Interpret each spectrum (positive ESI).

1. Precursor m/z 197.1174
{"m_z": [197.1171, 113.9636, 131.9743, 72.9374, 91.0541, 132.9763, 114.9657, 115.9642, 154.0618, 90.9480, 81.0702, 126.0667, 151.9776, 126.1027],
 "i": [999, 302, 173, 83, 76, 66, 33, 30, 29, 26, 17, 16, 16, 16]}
Best ion formula, uncertain: C11H17O3+. The call may need more than this one scan. Retention 4.2 min.

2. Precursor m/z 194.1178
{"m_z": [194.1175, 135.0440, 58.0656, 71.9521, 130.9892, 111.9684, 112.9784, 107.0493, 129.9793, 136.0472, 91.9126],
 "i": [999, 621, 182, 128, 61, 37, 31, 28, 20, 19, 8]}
C11H16NO2+; most likely C11H16NO2 as [M]+. No structure assigned. Retention 4.2 min.
Peak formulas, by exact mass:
194.1175: C11H16NO2+ (precursor)
135.0440: C8H7O2+
107.0493: C7H7O+
58.0656: C3H8N+
Candidates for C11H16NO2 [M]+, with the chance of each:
(4-carboxyphenyl)methyl-trimethylazanium, C[N+](C)(C)Cc1ccc(C(=O)O)cc1, p=0.48
(3-carboxyphenyl)methyl-trimethylazanium, C[N+](C)(C)Cc1cccc(C(=O)O)c1, p=0.03
none of these, p=0.49

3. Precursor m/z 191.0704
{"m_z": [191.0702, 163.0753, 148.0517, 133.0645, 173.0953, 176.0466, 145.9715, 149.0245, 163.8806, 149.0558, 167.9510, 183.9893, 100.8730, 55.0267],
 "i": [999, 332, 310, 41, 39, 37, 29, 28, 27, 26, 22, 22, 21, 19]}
The ion is C11H11O3+. A better scan would help confirm this. Retention 4.2 min.
Peak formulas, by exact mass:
191.0702: C11H11O3+ (precursor)
176.0466: C10H8O3+•
163.0753: C10H11O2+
148.0517: C9H8O2+•
133.0645: C9H9O+
Candidates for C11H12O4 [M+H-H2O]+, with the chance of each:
Dimethoxycinnamic acid, COC(C(=O)O)=C(OC)c1ccccc1, p=0.10
3,4-Dimethoxycinnamic acid, COc1ccc(C=CC(=O)O)cc1OC, p=0.06
none of these, p=0.84

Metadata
Organism: Homo sapiens
Instrument: Q Exactive
Preparation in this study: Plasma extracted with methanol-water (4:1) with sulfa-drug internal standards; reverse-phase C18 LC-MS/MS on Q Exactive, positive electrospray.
Run details: sampling clock time: 5:20; method: C18 positive mode Q Exactive; clinical group: sleep deprivation; material: blood plasma; time: Visit1; extract: methanol-water (4:1)
Project: ONR Primary - Human-Plasma
